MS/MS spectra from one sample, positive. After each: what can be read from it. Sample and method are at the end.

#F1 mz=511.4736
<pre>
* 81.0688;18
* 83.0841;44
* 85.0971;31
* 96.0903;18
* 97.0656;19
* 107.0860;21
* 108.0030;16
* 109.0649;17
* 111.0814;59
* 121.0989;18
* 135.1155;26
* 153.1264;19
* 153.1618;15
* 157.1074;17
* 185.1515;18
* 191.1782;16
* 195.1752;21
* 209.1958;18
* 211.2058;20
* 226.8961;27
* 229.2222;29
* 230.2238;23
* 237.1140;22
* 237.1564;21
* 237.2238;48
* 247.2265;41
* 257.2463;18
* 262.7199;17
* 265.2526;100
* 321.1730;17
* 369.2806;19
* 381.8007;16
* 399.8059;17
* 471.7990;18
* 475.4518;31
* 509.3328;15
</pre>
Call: Ion formula probably C32H63O4+. Eluted at 8.4 min.

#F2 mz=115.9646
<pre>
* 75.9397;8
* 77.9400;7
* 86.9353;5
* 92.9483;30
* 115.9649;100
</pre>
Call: Reads as inorganic or metal-containing ion. Eluted at 8.5 min.

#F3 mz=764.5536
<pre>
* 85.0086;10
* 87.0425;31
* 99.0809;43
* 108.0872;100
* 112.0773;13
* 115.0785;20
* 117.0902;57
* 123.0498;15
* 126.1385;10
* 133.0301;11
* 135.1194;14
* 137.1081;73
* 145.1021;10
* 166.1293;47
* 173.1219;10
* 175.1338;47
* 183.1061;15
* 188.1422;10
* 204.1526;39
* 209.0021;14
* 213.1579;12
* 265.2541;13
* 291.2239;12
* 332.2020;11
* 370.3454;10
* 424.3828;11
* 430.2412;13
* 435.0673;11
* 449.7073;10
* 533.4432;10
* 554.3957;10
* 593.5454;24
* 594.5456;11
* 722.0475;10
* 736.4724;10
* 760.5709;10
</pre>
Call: By mass alone: 145.1021 C11H13+, 137.1081 C8H13N2+. Eluted at 8.5 min.

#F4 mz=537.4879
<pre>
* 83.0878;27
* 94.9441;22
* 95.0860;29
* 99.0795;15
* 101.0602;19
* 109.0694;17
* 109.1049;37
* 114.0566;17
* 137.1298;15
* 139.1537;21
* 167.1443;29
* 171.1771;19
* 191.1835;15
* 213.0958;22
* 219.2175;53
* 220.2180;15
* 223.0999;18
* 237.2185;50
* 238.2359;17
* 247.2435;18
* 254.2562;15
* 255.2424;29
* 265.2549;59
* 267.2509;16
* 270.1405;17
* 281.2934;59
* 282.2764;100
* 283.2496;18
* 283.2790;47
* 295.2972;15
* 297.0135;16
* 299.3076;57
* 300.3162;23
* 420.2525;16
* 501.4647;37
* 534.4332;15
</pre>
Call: The ion is C34H65O4+. This scan alone may not settle the call. Some main peaks are unassigned, so the spectrum may be mixed. Eluted at 8.5 min.

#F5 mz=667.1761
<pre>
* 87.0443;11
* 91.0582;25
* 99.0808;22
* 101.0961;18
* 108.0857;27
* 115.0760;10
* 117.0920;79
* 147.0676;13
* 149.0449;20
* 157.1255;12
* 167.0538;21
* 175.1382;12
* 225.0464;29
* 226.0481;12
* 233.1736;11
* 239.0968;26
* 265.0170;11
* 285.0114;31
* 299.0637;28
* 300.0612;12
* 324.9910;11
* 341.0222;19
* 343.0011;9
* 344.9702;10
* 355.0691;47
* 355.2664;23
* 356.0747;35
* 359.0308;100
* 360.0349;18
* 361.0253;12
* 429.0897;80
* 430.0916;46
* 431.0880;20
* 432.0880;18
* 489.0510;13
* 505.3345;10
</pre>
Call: Reads as siloxane background ion. Eluted at 8.5 min.

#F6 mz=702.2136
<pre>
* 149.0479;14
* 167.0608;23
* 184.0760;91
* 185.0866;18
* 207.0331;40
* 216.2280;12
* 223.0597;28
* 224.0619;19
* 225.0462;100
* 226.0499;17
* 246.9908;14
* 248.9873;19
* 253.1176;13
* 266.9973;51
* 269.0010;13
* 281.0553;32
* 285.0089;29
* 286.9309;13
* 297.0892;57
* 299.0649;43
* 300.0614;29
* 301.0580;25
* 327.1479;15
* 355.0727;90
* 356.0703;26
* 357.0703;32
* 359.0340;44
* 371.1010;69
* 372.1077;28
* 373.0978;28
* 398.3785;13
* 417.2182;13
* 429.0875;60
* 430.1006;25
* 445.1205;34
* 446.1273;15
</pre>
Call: Reads as siloxane background ion. This scan alone may not settle the call. Eluted at 8.5 min.

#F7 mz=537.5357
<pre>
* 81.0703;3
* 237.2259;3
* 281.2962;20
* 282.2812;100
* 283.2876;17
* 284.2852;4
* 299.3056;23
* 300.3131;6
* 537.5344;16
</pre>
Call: Tentatively N-[2-(hexadecanoylamino)ethyl]hexadecanamide, CCCCCCCCCCCCCCCC(=O)NCCNC(=O)CCCCCCCCCCCCCCC or a related isomer (C34H68N2O2, [M+H]+). Eluted at 8.6 min.
Ranked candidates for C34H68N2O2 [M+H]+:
- N-[2-(hexadecanoylamino)ethyl]hexadecanamide, CCCCCCCCCCCCCCCC(=O)NCCNC(=O)CCCCCCCCCCCCCCC (65%)
- other (35%)
Annotated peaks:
- 537.5344 = precursor
- 282.2812 = C18H36NO+
- 281.2962 = C18H37N2+

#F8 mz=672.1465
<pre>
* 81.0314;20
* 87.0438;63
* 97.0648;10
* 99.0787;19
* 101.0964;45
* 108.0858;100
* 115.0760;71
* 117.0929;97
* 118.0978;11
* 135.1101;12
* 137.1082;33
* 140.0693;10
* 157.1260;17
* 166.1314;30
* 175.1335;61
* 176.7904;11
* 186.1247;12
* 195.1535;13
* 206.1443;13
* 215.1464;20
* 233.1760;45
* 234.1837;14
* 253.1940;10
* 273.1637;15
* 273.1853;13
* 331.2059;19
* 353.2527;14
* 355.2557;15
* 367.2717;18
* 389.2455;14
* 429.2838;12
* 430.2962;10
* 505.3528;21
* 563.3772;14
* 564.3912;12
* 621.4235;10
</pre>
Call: By mass alone: 137.1082 C8H13N2+, 87.0438 C4H7O2+. Eluted at 8.6 min.

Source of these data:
Source: Homo sapiens
Mass spectrometer: maXis
Preparation in this study: Stool extracted with 90% ethanol, diluted 2x, injected in 50% methanol; C18 reversed-phase UHPLC, Bruker maXis Impact QTOF, positive mode LC-MS/MS.
Material: stool
Cesarean delivery: No
Treatment: antibiotic use: <1 month
Clinical group: rotavirus vaccine responder
Extract: 90% ethanol
Dataset: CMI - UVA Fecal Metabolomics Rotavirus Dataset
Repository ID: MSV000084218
